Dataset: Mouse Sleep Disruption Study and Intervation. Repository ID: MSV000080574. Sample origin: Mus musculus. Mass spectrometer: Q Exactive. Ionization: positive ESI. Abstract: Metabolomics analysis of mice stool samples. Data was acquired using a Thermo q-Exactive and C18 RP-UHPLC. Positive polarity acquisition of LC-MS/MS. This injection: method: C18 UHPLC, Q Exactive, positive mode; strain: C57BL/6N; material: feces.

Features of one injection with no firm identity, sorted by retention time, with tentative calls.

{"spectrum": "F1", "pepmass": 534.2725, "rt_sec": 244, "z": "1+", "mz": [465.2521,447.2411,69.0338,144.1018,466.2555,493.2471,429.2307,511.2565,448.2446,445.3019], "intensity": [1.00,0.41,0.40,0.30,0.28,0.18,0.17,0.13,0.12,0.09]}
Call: By mass alone: 69.0338 C4H5O+. Formula candidates: C25H44NO9S+ (score 0.42, explains 90%).

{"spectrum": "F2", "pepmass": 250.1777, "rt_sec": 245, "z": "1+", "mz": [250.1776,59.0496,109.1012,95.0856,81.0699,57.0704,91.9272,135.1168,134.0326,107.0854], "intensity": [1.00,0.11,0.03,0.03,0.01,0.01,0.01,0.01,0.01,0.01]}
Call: [M+Na]+ of C13H25NO2; a weak lead is 13-aminotridec-8-enoic acid, NCCCCC=CCCCCCCC(=O)O or something close to it. Class: Fatty Acyls. This ion alone may not settle the call.
Fragment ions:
- 250.1776: C13H25NNaO2+ (precursor)
- 135.1168: C10H15+
- 109.1012: C8H13+
- 107.0854: C8H11+
- 95.0856: C7H11+
- 81.0699: C6H9+
- 59.0496: C3H7O+
- 57.0704: C4H9+

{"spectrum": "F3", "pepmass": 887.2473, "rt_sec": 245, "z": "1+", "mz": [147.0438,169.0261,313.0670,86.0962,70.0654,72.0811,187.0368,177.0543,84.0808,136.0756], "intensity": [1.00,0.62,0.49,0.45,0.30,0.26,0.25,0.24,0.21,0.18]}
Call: By mass alone: 86.0962 C5H12N+, 84.0808 C5H10N+, 72.0811 C4H10N+, 70.0654 C4H8N+. Often a marker: 86.0962 (leucine or isoleucine immonium), 84.0808 (lysine or pipecolate immonium), 70.0654 (proline immonium); isomers are possible.

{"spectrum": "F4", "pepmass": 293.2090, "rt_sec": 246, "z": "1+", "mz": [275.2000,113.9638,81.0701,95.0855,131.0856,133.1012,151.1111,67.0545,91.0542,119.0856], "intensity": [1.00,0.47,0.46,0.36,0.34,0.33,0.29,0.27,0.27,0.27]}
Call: The ion is C18H29O3+. A better scan would help confirm this.
Possible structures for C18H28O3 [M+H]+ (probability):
- FA 18:4+1O, CCC=CCC1C(=O)C=CC1CCCCCCCC(=O)O 0.08
- other 0.92
Fragment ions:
- 275.2000: C18H27O2+ (H2O lost)
- 151.1111: C10H15O+
- 133.1012: C10H13+
- 131.0856: C10H11+
- 119.0856: C9H11+
- 95.0855: C7H11+
- 91.0542: C7H7+
- 81.0701: C6H9+
- 67.0545: C5H7+

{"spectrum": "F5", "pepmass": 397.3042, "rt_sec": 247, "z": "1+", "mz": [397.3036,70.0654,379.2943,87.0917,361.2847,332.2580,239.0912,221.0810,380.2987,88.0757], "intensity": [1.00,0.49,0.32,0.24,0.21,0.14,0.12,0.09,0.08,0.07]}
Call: Tentative composition C22H41N2O4+.
Fragment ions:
- 397.3036: C22H41N2O4+ (precursor)
- 379.2943: C22H39N2O3+ (H2O lost)
- 361.2847: C22H37N2O2+ (2 H2O lost)
- 332.2580: C21H34NO2+ (CH7NO2 lost)
- 88.0757: C4H10NO+
- 87.0917: C4H11N2+
- 70.0654: C4H8N+

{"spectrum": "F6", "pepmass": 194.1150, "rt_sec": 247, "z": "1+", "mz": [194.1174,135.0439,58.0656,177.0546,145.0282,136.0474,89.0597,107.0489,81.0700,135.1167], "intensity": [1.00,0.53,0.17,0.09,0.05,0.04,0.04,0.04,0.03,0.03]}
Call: By mass alone: 89.0597 C4H9O2+, 81.0700 C6H9+, 58.0656 C3H8N+.

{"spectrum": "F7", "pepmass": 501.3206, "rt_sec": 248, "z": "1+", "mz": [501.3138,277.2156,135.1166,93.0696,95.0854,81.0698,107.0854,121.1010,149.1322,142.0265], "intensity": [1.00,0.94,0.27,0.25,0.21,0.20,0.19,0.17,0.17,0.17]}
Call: By mass alone: 149.1322 C11H17+, 135.1166 C10H15+, 121.1010 C9H13+, 107.0854 C8H11+, 95.0854 C7H11+, 93.0696 C7H9+, 81.0698 C6H9+.

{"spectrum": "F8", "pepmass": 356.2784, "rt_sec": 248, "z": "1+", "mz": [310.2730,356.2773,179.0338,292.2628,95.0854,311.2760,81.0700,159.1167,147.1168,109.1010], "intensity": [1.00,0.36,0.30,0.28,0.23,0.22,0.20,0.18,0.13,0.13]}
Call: Likely formula C20H37NO4 ([M+H]+, ion C20H38NO4+).
Possible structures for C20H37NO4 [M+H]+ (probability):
- 18-(carboxymethylamino)octadec-9-enoic acid, O=C(O)CCCCCCCC=CCCCCCCCCNCC(=O)O 0.06
- NC(CCCCCCCCC=CCCCCCCCC(=O)O)C(=O)O (in silico) 0.06
- other 0.88
Fragment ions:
- 356.2773: C20H38NO4+ (precursor)
- 310.2730: C19H36NO2+ (CH2O2 lost)
- 292.2628: C19H34NO+ (CH2O2 + H2O lost)
- 159.1167: C12H15+
- 147.1168: C11H15+
- 109.1010: C8H13+
- 95.0854: C7H11+
- 81.0700: C6H9+

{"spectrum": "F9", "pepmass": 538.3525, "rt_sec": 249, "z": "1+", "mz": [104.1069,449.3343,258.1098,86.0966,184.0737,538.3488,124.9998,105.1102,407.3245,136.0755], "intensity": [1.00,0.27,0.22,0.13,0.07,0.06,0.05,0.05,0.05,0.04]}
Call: A weak lead: LPC 18:1;O, C26H52NO8P, [M+H]+.
Fragment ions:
- 538.3488: C26H53NO8P+ (precursor)
- 258.1098: C8H21NO6P+
- 184.0737: C5H15NO4P+
- 124.9998: C2H6O4P+
- 104.1069: C5H14NO+
- 86.0966: C5H12N+

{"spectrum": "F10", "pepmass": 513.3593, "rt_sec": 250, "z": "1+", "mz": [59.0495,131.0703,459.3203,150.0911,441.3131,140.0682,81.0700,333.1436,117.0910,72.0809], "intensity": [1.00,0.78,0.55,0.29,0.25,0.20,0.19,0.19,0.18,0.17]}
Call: By mass alone: 131.0703 C6H11O3+, 117.0910 C6H13O2+, 81.0700 C6H9+, 72.0809 C4H10N+, 59.0495 C3H7O+.

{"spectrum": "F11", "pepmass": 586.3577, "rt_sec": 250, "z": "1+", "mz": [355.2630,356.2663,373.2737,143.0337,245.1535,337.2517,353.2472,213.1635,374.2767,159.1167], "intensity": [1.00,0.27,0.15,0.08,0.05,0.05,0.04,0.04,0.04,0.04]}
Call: Likely formula C30H48O10 ([M+NH4]+, ion C30H52NO10+). Much of the strong signal is not assigned to this ion.

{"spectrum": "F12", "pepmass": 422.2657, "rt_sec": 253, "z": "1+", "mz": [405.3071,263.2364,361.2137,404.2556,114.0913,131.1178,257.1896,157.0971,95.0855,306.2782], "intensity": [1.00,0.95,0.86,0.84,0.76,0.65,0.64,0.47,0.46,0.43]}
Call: Tentative composition C22H41KNO4+. This ion alone may not settle the call.
Fragment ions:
- 404.2556: C22H39KNO3+ (H2O lost)
- 361.2137: C20H34KO3+ (C2H7NO lost)
- 306.2782: C20H36NO+
- 263.2364: C18H31O+
- 114.0913: C6H12NO+
- 95.0855: C7H11+

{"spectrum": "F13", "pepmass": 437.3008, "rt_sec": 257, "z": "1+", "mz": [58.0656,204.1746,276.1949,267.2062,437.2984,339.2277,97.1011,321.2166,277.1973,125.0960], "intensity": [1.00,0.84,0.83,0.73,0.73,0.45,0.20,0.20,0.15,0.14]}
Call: Tentative composition C24H41N2O5+.
Fragment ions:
- 437.2984: C24H41N2O5+ (precursor)
- 339.2277: C18H31N2O4+ (C6H10O lost)
- 321.2166: C18H29N2O3+
- 276.1949: C17H26NO2+
- 267.2062: C15H27N2O2+
- 204.1746: C14H22N+
- 125.0960: C8H13O+
- 97.1011: C7H13+
- 58.0656: C3H8N+

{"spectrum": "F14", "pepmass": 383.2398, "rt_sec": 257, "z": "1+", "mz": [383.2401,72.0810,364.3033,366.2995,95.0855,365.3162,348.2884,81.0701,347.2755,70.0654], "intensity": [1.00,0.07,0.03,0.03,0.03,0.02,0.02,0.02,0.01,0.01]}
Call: By mass alone: 95.0855 C7H11+, 81.0701 C6H9+, 72.0810 C4H10N+, 70.0654 C4H8N+. Often a marker: 70.0654 (proline immonium); isomers are possible.

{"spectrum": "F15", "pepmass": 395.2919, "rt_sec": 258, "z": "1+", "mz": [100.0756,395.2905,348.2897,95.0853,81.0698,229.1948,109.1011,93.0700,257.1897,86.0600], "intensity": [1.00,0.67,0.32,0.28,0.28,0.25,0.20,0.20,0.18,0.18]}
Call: Tentative composition C22H39N2O4+. A better scan would help confirm this.
Fragment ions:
- 395.2905: C22H39N2O4+ (precursor)
- 229.1948: C17H25+
- 109.1011: C8H13+
- 100.0756: C5H10NO+
- 95.0853: C7H11+
- 93.0700: C7H9+
- 86.0600: C4H8NO+
- 81.0698: C6H9+

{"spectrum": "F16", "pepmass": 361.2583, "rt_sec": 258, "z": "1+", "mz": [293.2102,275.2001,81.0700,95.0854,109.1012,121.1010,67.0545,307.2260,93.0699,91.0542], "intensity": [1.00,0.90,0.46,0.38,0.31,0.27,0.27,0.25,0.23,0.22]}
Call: A weak lead: FA 18:1;O4 methyl ester, C19H36O6, [M+H]+.
Fragment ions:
- 307.2260: C19H31O3+ (3 H2O lost)
- 293.2102: C18H29O3+ (CH8O3 lost)
- 275.2001: C18H27O2+ (CH10O4 lost)
- 121.1010: C9H13+
- 109.1012: C8H13+
- 95.0854: C7H11+
- 93.0699: C7H9+
- 91.0542: C7H7+
- 81.0700: C6H9+
- 67.0545: C5H7+

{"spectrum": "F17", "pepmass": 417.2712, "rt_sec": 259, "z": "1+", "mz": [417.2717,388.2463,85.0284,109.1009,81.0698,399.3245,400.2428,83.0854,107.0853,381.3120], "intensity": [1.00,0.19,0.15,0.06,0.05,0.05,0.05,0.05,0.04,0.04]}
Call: Tentative composition C22H38N2NaO4+. This ion alone may not settle the call.
Fragment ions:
- 417.2717: C22H38N2NaO4+ (precursor)
- 388.2463: C21H35NNaO4+ (CH3N lost)
- 109.1009: C8H13+
- 107.0853: C8H11+
- 85.0284: C4H5O2+
- 83.0854: C6H11+
- 81.0698: C6H9+

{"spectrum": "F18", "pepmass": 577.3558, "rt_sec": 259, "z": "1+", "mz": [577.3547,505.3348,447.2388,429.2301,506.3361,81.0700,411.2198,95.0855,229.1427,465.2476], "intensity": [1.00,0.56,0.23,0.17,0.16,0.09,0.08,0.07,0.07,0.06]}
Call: By mass alone: 95.0855 C7H11+, 81.0700 C6H9+.

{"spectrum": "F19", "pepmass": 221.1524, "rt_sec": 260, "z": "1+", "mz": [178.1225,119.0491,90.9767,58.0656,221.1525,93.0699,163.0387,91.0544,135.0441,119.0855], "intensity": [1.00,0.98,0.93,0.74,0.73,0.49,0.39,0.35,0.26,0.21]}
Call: The ion is C14H21O2+.
Fragment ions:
- 221.1525: C14H21O2+ (precursor)
- 135.0441: C8H7O2+ (C6H14 lost)
- 119.0855: C9H11+
- 119.0491: C8H7O+
- 93.0699: C7H9+
- 91.0544: C7H7+

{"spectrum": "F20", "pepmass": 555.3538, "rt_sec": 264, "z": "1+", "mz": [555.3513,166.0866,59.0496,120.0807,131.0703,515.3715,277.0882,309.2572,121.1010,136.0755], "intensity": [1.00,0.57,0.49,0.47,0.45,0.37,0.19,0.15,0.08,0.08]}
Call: By mass alone: 131.0703 C6H11O3+, 121.1010 C9H13+, 59.0496 C3H7O+.

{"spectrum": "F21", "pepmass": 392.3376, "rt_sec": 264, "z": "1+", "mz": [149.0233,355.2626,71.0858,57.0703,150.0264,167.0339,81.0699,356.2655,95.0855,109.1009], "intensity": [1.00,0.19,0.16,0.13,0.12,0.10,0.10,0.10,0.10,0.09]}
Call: By mass alone: 109.1009 C8H13+, 95.0855 C7H11+, 81.0699 C6H9+, 71.0858 C5H11+, 57.0703 C4H9+.

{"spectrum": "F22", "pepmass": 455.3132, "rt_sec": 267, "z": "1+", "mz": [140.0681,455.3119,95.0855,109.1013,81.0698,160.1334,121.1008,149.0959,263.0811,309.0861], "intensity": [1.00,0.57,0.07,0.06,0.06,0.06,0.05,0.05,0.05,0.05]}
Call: By mass alone: 160.1334 C8H18NO2+, 109.1013 C8H13+, 95.0855 C7H11+, 81.0698 C6H9+.

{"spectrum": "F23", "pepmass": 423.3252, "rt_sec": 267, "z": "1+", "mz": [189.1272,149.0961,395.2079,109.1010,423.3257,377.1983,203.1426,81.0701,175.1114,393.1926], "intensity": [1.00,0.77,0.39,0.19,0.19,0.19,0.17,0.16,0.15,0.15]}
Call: Tentative composition C29H43O2+.
Fragment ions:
- 423.3257: C29H43O2+ (precursor)
- 203.1426: C14H19O+
- 189.1272: C13H17O+
- 175.1114: C12H15O+
- 149.0961: C10H13O+
- 109.1010: C8H13+
- 81.0701: C6H9+

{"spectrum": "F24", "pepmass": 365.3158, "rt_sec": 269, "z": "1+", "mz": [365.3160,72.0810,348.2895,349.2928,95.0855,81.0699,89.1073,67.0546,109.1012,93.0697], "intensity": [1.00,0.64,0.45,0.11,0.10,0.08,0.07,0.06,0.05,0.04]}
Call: A weak lead: FA 18:3;O amide of putrescine, C22H40N2O2, [M+H]+.
Fragment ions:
- 365.3160: C22H41N2O2+ (precursor)
- 348.2895: C22H38NO2+ (NH3 lost)
- 109.1012: C8H13+
- 95.0855: C7H11+
- 93.0697: C7H9+
- 89.1073: C4H13N2+
- 81.0699: C6H9+
- 72.0810: C4H10N+
- 67.0546: C5H7+

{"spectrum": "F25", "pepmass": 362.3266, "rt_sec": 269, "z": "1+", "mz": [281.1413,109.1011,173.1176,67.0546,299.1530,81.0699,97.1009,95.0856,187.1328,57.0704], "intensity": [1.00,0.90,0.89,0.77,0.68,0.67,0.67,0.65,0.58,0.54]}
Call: Tentative composition C20H44NO4+. A better scan would help confirm this.
Fragment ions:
- 187.1328: C10H19O3+
- 173.1176: C9H17O3+
- 109.1011: C8H13+
- 97.1009: C7H13+
- 95.0856: C7H11+
- 81.0699: C6H9+
- 67.0546: C5H7+
- 57.0704: C4H9+

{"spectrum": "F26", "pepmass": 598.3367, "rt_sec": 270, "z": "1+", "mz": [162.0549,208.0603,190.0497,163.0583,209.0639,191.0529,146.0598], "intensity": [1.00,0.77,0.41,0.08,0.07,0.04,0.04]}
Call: Formula candidates: C31H52NO8S+ (score 0.16, explains 100%).

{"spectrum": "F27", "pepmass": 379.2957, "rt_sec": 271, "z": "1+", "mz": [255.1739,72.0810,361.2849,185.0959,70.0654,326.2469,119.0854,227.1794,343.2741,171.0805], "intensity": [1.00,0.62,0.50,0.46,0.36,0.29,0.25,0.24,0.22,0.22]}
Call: Likely formula C22H38N2O3 ([M+H]+, ion C22H39N2O3+).
Fragment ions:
- 361.2849: C22H37N2O2+ (H2O lost)
- 343.2741: C22H35N2O+ (2 H2O lost)
- 326.2469: C22H32NO+ (2 H2O + NH3 lost)
- 185.0959: C13H13O+
- 171.0805: C12H11O+
- 119.0854: C9H11+
- 72.0810: C4H10N+
- 70.0654: C4H8N+

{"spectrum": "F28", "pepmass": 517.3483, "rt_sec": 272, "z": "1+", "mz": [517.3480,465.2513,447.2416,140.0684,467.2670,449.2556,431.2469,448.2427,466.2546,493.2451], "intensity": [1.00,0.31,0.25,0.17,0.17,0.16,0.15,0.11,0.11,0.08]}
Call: Unassigned.

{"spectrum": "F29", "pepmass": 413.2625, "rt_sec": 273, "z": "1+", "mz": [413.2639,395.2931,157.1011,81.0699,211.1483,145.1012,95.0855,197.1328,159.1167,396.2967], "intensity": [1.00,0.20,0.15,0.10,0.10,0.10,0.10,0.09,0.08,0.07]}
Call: By mass alone: 159.1167 C12H15+, 157.1011 C12H13+, 145.1012 C11H13+, 95.0855 C7H11+, 81.0699 C6H9+.

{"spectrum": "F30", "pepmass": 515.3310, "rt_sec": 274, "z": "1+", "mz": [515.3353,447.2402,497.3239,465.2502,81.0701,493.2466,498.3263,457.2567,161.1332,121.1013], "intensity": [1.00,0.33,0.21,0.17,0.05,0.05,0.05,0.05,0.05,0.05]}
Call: By mass alone: 161.1332 C12H17+, 121.1013 C9H13+, 81.0701 C6H9+.

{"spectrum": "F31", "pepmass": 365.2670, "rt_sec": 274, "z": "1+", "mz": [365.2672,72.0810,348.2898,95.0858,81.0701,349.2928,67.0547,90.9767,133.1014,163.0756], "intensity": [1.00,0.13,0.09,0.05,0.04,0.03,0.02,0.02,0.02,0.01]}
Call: Tentative composition C22H37O4+. A better scan would help confirm this.

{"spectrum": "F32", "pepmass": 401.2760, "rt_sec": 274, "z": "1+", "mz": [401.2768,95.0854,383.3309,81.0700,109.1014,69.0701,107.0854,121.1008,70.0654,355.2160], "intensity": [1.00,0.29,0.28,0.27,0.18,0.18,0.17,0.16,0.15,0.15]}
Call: Tentative composition C22H38N2NaO3+. This ion alone may not settle the call.
Fragment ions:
- 401.2768: C22H38N2NaO3+ (precursor)
- 121.1008: C9H13+
- 109.1014: C8H13+
- 107.0854: C8H11+
- 95.0854: C7H11+
- 81.0700: C6H9+
- 70.0654: C4H8N+
- 69.0701: C5H9+

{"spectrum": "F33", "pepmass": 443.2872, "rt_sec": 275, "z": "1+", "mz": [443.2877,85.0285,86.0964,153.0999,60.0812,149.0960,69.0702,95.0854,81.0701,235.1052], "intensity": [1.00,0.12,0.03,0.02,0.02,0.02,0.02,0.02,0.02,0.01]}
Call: Likely formula C24H40N2O4 ([M+Na]+, ion C24H40N2NaO4+). This ion alone may not settle the call.
Fragment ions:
- 443.2877: C24H40N2NaO4+ (precursor)
- 235.1052: C10H16N2NaO3+
- 153.0999: C6H14N2NaO+
- 149.0960: C10H13O+
- 95.0854: C7H11+
- 86.0964: C5H12N+
- 85.0285: C4H5O2+
- 81.0701: C6H9+
- 69.0702: C5H9+
- 60.0812: C3H10N+

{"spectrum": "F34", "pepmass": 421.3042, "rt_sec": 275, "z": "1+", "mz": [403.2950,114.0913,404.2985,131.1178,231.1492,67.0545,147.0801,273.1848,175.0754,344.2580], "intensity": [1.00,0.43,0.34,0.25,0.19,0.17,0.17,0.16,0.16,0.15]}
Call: Likely formula C24H40N2O4 ([M+H]+, ion C24H41N2O4+).
Fragment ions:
- 403.2950: C24H39N2O3+ (H2O lost)
- 344.2580: C22H34NO2+ (C2H7NO2 lost)
- 273.1848: C18H25O2+
- 231.1492: C14H19N2O+
- 175.0754: C11H11O2+
- 147.0801: C10H11O+
- 131.1178: C6H15N2O+
- 114.0913: C6H12NO+
- 67.0545: C5H7+
